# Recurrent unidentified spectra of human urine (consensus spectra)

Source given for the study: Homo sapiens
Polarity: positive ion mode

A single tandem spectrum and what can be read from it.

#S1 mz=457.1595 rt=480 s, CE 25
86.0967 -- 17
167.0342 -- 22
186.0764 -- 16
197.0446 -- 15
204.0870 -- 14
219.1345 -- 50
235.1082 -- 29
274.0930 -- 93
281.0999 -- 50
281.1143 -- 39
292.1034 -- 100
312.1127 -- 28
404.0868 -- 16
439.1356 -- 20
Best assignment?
By mass alone: 86.0967 C5H12N+.
